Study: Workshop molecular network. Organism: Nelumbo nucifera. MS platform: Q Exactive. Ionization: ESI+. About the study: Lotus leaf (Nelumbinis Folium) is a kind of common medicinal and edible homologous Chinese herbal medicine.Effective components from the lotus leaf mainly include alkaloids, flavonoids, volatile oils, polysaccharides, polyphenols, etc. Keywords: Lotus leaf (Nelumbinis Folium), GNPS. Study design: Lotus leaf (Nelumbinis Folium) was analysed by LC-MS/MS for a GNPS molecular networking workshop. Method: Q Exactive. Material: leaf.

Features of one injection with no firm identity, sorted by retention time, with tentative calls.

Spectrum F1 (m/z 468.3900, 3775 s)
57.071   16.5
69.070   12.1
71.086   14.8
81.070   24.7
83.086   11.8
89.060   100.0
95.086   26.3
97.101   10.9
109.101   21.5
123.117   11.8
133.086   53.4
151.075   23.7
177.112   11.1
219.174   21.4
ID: Tentative composition C24H54NO7+. This scan alone may not settle the call.
Possible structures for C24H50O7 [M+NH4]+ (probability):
  Hexaethylene glycol monododecyl ether, CCCCCCCCCCCCOCCOCCOCCOCCOCCOCCO 33%
  other 67%
Assigned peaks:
  m/z 219.174 C15H23O+
  m/z 151.075 C9H11O2+
  m/z 123.117 C9H15+
  m/z 109.101 C8H13+
  m/z 97.101 C7H13+
  m/z 95.086 C7H11+
  m/z 83.086 C6H11+
  m/z 81.070 C6H9+
  m/z 71.086 C5H11+
  m/z 69.070 C5H9+
  m/z 57.071 C4H9+

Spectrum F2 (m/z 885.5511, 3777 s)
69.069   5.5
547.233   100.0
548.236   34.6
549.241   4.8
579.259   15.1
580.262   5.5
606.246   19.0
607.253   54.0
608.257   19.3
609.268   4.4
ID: Tentative composition C55H73N4O6+.

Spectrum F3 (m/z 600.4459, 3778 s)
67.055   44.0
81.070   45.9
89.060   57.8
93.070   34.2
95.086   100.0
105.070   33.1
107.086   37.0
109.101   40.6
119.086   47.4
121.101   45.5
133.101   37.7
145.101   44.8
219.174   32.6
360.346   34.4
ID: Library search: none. Formula candidates: C33H62NO8+ 0.48. Low-mass fragments fit 145.101 C11H13+, 133.101 C10H13+, 121.101 C9H13+, 119.086 C9H11+, 109.101 C8H13+, 107.086 C8H11+, 105.070 C8H9+, 95.086 C7H11+, 93.070 C7H9+, 89.060 C4H9O2+, 81.070 C6H9+. Commonly read as 89.060 (polyethylene glycol unit), though other structures fit.

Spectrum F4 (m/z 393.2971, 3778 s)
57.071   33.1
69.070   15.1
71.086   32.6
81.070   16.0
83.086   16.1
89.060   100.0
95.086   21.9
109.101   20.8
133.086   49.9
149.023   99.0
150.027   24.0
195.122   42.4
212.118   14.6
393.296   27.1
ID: Tentatively the lipid MG 19:1 (C22H42O4, [M+Na]+).
Assigned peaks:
  m/z 393.296 precursor
  m/z 109.101 C8H13+
  m/z 95.086 C7H11+
  m/z 83.086 C6H11+
  m/z 81.070 C6H9+
  m/z 71.086 C5H11+
  m/z 69.070 C5H9+
  m/z 57.071 C4H9+

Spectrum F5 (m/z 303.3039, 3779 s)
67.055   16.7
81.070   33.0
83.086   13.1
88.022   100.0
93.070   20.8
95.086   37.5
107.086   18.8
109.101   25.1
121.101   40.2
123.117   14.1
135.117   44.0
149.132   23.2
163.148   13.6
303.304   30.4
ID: The ion is C22H39+.
Possible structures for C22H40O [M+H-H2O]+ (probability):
  2-ethyl-3-[(2Z,5Z)-octadeca-2,5-dienyl]oxirane, CCCCCCCCCCCCC=CCC=CCC1OC1CC 5%
  CCC=CCC=CCC=CC(O)CCCCCCCCCCC (in silico) 3%
  2-dodecyl-3-[(2Z,5Z)-octa-2,5-dienyl]oxirane, CCC=CCC=CCC1OC1CCCCCCCCCCCC 3%
  other 89%
Assigned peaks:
  m/z 303.304 precursor
  m/z 163.148 C12H19+
  m/z 149.132 C11H17+
  m/z 135.117 C10H15+
  m/z 123.117 C9H15+
  m/z 121.101 C9H13+
  m/z 109.101 C8H13+
  m/z 107.086 C8H11+
  m/z 95.086 C7H11+
  m/z 93.070 C7H9+
  m/z 83.086 C6H11+
  m/z 81.070 C6H9+
  m/z 67.055 C5H7+

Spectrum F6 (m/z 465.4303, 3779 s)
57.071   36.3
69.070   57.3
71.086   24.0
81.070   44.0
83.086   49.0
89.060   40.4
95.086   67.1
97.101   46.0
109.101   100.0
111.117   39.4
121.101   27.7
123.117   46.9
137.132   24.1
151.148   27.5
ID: Tentative composition C30H57O3+.
Assigned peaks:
  m/z 151.148 C11H19+
  m/z 137.132 C10H17+
  m/z 123.117 C9H15+
  m/z 121.101 C9H13+
  m/z 111.117 C8H15+
  m/z 109.101 C8H13+
  m/z 97.101 C7H13+
  m/z 95.086 C7H11+
  m/z 83.086 C6H11+
  m/z 81.070 C6H9+
  m/z 71.086 C5H11+
  m/z 69.070 C5H9+
  m/z 57.071 C4H9+

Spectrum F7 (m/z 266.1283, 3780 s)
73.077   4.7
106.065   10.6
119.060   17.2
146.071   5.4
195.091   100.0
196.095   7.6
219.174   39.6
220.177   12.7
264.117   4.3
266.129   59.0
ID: Tentative composition C16H16N3O+.
Possible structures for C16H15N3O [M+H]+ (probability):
  2-anilino-1-phenyl-4,5-dihydropyrimidin-6-one, O=C1CCN=C(Nc2ccccc2)N1c1ccccc1 37%
  other 63%
Assigned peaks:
  m/z 266.129 precursor
  m/z 195.091 C13H11N2+ (loss of C3H5NO)
  m/z 146.071 C8H8N3+
  m/z 119.060 C7H7N2+
  m/z 106.065 C7H8N+
  m/z 73.077 C3H9N2+

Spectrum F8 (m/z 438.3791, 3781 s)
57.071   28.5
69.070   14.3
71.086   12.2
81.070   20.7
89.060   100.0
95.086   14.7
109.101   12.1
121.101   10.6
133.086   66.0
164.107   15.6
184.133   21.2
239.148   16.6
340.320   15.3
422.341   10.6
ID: Tentative composition C23H52NO6+.
Assigned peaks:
  m/z 239.148 C10H23O6+
  m/z 184.133 C10H18NO2+
  m/z 164.107 C10H14NO+
  m/z 121.101 C9H13+
  m/z 109.101 C8H13+
  m/z 95.086 C7H11+
  m/z 81.070 C6H9+
  m/z 71.086 C5H11+
  m/z 69.070 C5H9+
  m/z 57.071 C4H9+

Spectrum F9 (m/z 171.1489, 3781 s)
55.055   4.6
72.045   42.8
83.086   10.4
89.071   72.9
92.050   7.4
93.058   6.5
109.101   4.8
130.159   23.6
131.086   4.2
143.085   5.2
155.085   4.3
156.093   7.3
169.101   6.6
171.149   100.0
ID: Tentatively 3-Cyclohexyl-1,1-dimethylurea, CN(C)C(=O)NC1CCCCC1 (C9H18N2O, [M+H]+).
Possible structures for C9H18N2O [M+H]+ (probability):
  3-Cyclohexyl-1,1-dimethylurea, CN(C)C(=O)NC1CCCCC1 51%
  other 49%
Assigned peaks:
  m/z 171.149 precursor
  m/z 109.101 C8H13+ (loss of CH6N2O)
  m/z 92.050 C6H6N+ (loss of C3H13NO)
  m/z 89.071 C3H9N2O+ (loss of C6H10)
  m/z 83.086 C6H11+ (loss of C3H8N2O)
  m/z 72.045 C3H6NO+ (loss of C6H13N)
  m/z 55.055 C4H7+

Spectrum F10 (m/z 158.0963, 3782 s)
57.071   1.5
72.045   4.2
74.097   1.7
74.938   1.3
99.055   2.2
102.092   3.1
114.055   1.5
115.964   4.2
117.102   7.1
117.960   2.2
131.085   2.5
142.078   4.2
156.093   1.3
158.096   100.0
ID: Tentative composition C11H12N+. The call may need more than this one scan.

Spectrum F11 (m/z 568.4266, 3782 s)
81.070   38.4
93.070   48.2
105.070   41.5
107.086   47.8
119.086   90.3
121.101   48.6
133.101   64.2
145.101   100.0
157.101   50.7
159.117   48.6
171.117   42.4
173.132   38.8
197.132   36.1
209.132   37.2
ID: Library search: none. No formula scored well. Low-mass fragments fit 173.132 C13H17+, 171.117 C13H15+, 159.117 C12H15+, 157.101 C12H13+, 145.101 C11H13+, 133.101 C10H13+, 121.101 C9H13+, 119.086 C9H11+, 107.086 C8H11+, 105.070 C8H9+, 93.070 C7H9+, 81.070 C6H9+.

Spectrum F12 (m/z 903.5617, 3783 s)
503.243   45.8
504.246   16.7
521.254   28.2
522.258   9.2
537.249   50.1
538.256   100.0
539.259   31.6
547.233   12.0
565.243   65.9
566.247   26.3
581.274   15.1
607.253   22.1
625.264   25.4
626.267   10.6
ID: Tentatively C=Cc1c(C)c2cc3nc(c4c5nc(cc6[nH]c(cc1[nH]2)c(C)c6CC)C(C)=C5C(=O)OC4(O)C(=O)OC)C(CCC(=O)OCC=C(C)CCCC(C)CCCC(C)CCCC(C)C)C3C or a related isomer (C55H74N4O7, [M+H]+). Likely class: Tetrapyrroles and derivatives.
Possible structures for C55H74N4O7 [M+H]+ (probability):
  C=Cc1c(C)c2cc3nc(c4c5nc(cc6[nH]c(cc1[nH]2)c(C)c6CC)C(C)=C5C(=O)OC4(O)C(=O)OC)C(CCC(=O)OCC=C(C)CCCC(C)CCCC(C)CCCC(C)C)C3C 60%
  other 40%
Assigned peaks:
  m/z 625.264 C35H37N4O7+
  m/z 547.233 C30H33N3O7+•
  m/z 538.256 C29H36N3O7+
  m/z 537.249 C32H33N4O4+
  m/z 521.254 C31H37O7+

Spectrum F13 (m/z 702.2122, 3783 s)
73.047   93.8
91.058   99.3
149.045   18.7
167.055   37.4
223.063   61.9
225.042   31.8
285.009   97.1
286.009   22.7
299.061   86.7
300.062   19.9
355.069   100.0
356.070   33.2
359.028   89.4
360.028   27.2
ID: Reads as siloxane background ion.

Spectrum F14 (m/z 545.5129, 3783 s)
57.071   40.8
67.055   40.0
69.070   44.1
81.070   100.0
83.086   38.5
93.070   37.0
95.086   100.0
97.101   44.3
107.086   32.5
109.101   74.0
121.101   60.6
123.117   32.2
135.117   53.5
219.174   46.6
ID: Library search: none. No formula scored well. Low-mass fragments fit 135.117 C10H15+, 123.117 C9H15+, 121.101 C9H13+, 109.101 C8H13+, 107.086 C8H11+, 97.101 C7H13+, 95.086 C7H11+, 93.070 C7H9+, 83.086 C6H11+, 81.070 C6H9+, 69.070 C5H9+, 67.055 C5H7+.

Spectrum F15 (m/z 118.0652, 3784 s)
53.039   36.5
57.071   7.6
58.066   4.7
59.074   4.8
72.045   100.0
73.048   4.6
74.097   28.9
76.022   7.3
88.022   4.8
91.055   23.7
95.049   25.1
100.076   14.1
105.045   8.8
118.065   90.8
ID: The ion is C8H8N+.

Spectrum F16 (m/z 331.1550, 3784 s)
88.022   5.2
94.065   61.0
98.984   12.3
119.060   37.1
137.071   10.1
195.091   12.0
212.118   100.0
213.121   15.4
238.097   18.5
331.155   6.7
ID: Tentative composition C20H19N4O+. Likely class: Benzene and substituted derivatives.
Possible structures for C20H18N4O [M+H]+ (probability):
  1-(N,N'-diphenylcarbamimidoyl)-3-phenylurea, O=C(NC(=Nc1ccccc1)Nc1ccccc1)Nc1ccccc1 34%
  other 66%
Assigned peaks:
  m/z 331.155 precursor
  m/z 238.097 C14H12N3O+ (loss of C6H7N)
  m/z 212.118 C13H14N3+
  m/z 195.091 C13H11N2+
  m/z 137.071 C7H9N2O+
  m/z 119.060 C7H7N2+
  m/z 94.065 C6H8N+

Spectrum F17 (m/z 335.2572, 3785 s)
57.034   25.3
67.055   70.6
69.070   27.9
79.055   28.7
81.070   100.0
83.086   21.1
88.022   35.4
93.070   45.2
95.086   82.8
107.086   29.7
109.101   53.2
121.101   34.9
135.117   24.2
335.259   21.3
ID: Tentatively the lipid MG 18:3 (C21H36O4, [M+H-H2O]+).
Assigned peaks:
  m/z 335.259 precursor
  m/z 135.117 C10H15+
  m/z 121.101 C9H13+
  m/z 109.101 C8H13+
  m/z 107.086 C8H11+
  m/z 95.086 C7H11+
  m/z 93.070 C7H9+
  m/z 83.086 C6H11+
  m/z 81.070 C6H9+
  m/z 79.055 C6H7+
  m/z 69.070 C5H9+
  m/z 67.055 C5H7+
  m/z 57.034 C3H5O+

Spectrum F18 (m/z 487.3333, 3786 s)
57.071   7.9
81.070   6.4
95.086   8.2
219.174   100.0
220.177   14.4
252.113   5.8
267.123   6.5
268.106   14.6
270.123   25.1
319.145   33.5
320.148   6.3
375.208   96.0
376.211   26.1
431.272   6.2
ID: Tentative composition C30H48O3P+.

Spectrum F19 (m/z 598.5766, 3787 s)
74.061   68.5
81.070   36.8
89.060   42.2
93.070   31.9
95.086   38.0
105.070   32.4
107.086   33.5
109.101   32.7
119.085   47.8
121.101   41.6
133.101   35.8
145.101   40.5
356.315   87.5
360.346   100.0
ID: C37H76NO4+; most likely C37H75NO4 as [M+H]+. No structure assigned. Likely class: Fatty Acyls.
Possible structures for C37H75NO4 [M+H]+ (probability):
  CCCCCCCCCCCCCCCCOCC(O)CN(CCO)C(=O)CCCCCCCCCCCCCCC 50%
  other 50%
Assigned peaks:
  m/z 145.101 C11H13+
  m/z 133.101 C10H13+
  m/z 121.101 C9H13+
  m/z 119.085 C9H11+
  m/z 109.101 C8H13+
  m/z 107.086 C8H11+
  m/z 105.070 C8H9+
  m/z 95.086 C7H11+
  m/z 93.070 C7H9+
  m/z 81.070 C6H9+
  m/z 74.061 C3H8NO+

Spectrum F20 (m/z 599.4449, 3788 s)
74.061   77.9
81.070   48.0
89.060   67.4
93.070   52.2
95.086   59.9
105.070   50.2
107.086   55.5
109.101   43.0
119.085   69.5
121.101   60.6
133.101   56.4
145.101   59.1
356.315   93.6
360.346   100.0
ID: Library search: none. No formula scored well. Low-mass fragments fit 145.101 C11H13+, 133.101 C10H13+, 121.101 C9H13+, 119.085 C9H11+, 109.101 C8H13+, 107.086 C8H11+, 105.070 C8H9+, 95.086 C7H11+, 93.070 C7H9+, 89.060 C4H9O2+, 81.070 C6H9+, 74.061 C3H8NO+. Commonly read as 89.060 (polyethylene glycol unit), though other structures fit.

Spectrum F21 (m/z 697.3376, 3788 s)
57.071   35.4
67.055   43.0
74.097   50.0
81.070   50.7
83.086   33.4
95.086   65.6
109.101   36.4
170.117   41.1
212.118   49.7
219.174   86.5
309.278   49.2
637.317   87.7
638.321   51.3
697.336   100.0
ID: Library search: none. No formula scored well. Neutral losses: C2H4O2 to 637.317. Low-mass fragments fit 170.117 C9H16NO2+, 109.101 C8H13+, 95.086 C7H11+, 83.086 C6H11+, 81.070 C6H9+, 74.097 C4H12N+.

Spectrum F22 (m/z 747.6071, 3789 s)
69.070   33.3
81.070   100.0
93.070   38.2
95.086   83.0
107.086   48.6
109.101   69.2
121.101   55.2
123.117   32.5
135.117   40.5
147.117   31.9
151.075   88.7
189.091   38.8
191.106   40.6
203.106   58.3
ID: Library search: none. Formula candidates: C53H79O2+ 0.65. Top candidate: [M+H]+ of C53H78O2. Under C53H79O2+: main product ions: 203.106 C13H15O2+, 191.106 C12H15O2+, 189.091 C12H13O2+, 151.075 C9H11O2+, 147.117 C11H15+, 135.117 C10H15+, 123.117 C9H15+, 121.101 C9H13+, 109.101 C8H13+, 107.086 C8H11+, 95.086 C7H11+, 93.070 C7H9+, 81.070 C6H9+, 69.070 C5H9+.

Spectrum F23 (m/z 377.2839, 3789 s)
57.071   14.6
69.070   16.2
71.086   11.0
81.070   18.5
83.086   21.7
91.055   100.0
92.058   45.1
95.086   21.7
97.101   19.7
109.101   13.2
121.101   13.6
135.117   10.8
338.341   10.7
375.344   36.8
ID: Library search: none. No formula scored well. Low-mass fragments fit 135.117 C10H15+, 121.101 C9H13+, 109.101 C8H13+, 97.101 C7H13+, 95.086 C7H11+, 91.055 C7H7+, 83.086 C6H11+, 81.070 C6H9+, 71.086 C5H11+, 69.070 C5H9+. Commonly read as 91.055 (benzyl or tropylium), though other structures fit.

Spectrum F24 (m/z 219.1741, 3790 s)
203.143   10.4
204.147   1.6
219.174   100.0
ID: C15H23O+; most likely C15H22O as [M+H]+. No structure assigned. This scan alone may not settle the call.
Assigned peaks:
  m/z 219.174 precursor
  m/z 203.143 C14H19O+ (loss of CH4)

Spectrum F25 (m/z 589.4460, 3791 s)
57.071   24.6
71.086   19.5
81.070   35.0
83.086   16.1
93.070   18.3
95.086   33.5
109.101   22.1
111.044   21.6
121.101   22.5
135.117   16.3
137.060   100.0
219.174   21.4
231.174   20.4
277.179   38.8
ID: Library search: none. Formula candidates: C36H61O6+ 0.89. Under C36H61O6+: assigned ions: 277.179 C17H25O3+, 231.174 C16H23O+, 219.174 C15H23O+, 137.060 C8H9O2+, 135.117 C10H15+, 121.101 C9H13+, 111.044 C6H7O2+, 109.101 C8H13+, 95.086 C7H11+, 93.070 C7H9+, 83.086 C6H11+, 81.070 C6H9+, 71.086 C5H11+, 57.071 C4H9+.

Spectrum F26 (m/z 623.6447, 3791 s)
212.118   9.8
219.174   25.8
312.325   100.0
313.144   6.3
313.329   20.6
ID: Tentative composition C40H83N2O2+.

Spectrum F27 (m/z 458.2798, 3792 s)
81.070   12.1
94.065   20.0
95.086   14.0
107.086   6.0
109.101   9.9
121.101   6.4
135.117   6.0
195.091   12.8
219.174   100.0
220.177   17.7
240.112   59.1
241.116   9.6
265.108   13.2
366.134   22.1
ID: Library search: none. No formula scored well. Low-mass fragments fit 135.117 C10H15+, 121.101 C9H13+, 109.101 C8H13+, 107.086 C8H11+, 95.086 C7H11+, 94.065 C6H8N+, 81.070 C6H9+.

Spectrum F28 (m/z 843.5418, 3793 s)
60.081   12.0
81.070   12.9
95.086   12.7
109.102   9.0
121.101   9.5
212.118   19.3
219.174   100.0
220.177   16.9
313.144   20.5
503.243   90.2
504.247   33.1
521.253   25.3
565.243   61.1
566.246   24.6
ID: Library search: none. No formula scored well. Low-mass fragments fit 121.101 C9H13+, 109.102 C8H13+, 95.086 C7H11+, 81.070 C6H9+.

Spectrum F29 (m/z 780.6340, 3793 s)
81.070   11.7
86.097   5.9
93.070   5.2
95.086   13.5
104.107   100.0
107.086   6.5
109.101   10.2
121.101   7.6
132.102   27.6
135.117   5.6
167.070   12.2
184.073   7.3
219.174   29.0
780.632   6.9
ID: Tentative composition C46H86NO8+.
Assigned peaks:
  m/z 780.632 precursor
  m/z 219.174 C15H23O+
  m/z 167.070 C9H11O3+
  m/z 135.117 C10H15+
  m/z 132.102 C6H14NO2+
  m/z 121.101 C9H13+
  m/z 109.101 C8H13+
  m/z 107.086 C8H11+
  m/z 104.107 C5H14NO+
  m/z 95.086 C7H11+
  m/z 93.070 C7H9+
  m/z 86.097 C5H12N+
  m/z 81.070 C6H9+
